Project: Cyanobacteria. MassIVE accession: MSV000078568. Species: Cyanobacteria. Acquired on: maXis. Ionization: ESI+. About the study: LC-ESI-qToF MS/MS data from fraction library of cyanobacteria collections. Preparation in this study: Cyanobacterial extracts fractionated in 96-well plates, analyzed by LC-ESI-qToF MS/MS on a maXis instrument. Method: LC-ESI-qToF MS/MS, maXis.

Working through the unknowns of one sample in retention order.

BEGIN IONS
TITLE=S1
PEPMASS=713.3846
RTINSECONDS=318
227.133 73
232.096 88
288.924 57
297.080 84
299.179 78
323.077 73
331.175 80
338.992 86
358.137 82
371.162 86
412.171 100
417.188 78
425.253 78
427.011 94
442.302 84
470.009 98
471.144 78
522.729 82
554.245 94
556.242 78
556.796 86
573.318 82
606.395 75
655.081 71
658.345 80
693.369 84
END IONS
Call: Tentative composition C36H55N3NaO10+. The selected precursor is its M+1 isotope peak.

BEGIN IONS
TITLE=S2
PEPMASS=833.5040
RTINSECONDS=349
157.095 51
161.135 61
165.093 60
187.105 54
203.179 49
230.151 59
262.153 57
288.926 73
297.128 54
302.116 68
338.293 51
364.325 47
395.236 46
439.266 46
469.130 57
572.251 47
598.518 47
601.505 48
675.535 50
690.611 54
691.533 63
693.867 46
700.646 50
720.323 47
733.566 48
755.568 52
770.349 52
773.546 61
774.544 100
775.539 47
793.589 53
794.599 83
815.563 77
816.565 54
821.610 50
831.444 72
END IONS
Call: Tentative composition C48H72NaO10+. The selected precursor is its M+2 isotope peak.

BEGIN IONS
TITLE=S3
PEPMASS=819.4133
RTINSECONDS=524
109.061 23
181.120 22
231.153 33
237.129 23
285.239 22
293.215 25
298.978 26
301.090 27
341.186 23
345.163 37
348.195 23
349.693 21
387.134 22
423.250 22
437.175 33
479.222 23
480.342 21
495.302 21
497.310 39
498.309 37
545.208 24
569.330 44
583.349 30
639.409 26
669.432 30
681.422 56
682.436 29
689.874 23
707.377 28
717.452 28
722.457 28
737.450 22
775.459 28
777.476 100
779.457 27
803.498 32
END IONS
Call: Precursor loses C12H20O10 to 495.302. Tentative composition C41H64NaO15+.

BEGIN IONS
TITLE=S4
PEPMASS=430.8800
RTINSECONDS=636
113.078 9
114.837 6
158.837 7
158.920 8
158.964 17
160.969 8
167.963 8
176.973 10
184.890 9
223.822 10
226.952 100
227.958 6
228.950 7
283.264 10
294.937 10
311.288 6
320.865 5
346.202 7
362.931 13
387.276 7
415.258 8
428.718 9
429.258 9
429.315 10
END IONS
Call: Likely inorganic or metal-containing ion. This scan alone may not settle the call.

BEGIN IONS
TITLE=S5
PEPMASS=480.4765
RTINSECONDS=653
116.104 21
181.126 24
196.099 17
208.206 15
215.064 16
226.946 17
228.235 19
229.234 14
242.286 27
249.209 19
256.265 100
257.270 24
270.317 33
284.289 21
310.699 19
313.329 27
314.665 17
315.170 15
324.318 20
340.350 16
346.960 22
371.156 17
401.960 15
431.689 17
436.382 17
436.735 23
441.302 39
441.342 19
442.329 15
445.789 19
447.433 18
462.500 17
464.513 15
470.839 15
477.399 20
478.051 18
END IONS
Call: Assigned ions: 270.317 C18H40N+, 256.265 C16H34NO+, 242.286 C16H36N+. Tentatively the lipid Cer 31:0;O2 (C31H63NO3, [M+H-H2O]+).

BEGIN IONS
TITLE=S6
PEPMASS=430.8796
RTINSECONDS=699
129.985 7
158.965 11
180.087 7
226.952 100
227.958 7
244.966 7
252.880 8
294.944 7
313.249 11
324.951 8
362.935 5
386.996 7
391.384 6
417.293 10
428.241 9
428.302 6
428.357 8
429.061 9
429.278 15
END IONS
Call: Likely inorganic or metal-containing ion. This scan alone may not settle the call.

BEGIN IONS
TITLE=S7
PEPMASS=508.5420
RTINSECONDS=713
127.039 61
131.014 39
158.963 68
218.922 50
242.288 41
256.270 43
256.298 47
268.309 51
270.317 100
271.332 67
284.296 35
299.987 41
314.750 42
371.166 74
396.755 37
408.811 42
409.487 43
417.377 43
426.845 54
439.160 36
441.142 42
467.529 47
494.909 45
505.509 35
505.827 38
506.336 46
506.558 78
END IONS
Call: Tentative composition C34H70NO+. This scan alone may not settle the call.

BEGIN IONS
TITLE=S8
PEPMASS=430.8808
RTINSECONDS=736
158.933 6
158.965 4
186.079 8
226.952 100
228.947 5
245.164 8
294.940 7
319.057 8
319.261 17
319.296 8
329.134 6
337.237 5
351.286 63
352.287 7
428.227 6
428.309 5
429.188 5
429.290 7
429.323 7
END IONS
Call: Likely inorganic or metal-containing ion. This scan alone may not settle the call.
